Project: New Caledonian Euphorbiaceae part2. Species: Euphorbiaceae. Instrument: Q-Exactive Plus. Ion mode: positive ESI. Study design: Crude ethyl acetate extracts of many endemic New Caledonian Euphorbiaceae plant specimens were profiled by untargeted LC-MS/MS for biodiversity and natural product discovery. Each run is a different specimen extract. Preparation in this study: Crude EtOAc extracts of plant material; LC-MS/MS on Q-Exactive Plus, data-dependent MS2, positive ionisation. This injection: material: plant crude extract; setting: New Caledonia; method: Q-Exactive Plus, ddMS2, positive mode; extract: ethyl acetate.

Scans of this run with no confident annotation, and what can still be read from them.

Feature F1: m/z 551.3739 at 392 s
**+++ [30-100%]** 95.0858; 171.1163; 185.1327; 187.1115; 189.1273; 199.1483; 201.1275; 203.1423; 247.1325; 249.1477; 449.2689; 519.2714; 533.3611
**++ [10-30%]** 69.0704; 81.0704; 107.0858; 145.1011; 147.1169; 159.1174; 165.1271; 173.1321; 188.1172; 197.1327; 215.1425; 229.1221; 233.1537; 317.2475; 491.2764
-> Low-mass fragments fit 159.1174 C12H15+, 147.1169 C11H15+, 145.1011 C11H13+, 107.0858 C8H11+, 95.0858 C7H11+, 81.0704 C6H9+, 69.0704 C5H9+.

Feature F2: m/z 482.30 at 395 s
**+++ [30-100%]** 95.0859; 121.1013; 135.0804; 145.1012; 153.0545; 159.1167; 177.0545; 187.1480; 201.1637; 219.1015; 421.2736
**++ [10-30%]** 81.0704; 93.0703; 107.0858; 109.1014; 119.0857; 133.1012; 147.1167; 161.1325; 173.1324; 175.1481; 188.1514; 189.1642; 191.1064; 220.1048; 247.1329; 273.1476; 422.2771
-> Low-mass fragments fit 173.1324 C13H17+, 161.1325 C12H17+, 159.1167 C12H15+, 153.0545 C8H9O3+, 147.1167 C11H15+, 145.1012 C11H13+, 135.0804 C9H11O+, 119.0857 C9H11+, 109.1014 C8H13+, 107.0858 C8H11+, 95.0859 C7H11+, 93.0703 C7H9+, 81.0704 C6H9+.

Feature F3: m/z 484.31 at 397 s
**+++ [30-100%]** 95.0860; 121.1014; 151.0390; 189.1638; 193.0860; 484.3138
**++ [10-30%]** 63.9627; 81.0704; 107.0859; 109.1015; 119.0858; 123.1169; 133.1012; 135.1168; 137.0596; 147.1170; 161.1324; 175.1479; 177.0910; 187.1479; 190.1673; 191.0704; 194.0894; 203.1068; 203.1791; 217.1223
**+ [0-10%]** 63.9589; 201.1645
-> Low-mass fragments fit 161.1324 C12H17+, 147.1170 C11H15+, 123.1169 C9H15+, 119.0858 C9H11+, 109.1015 C8H13+, 107.0859 C8H11+, 95.0860 C7H11+, 81.0704 C6H9+.
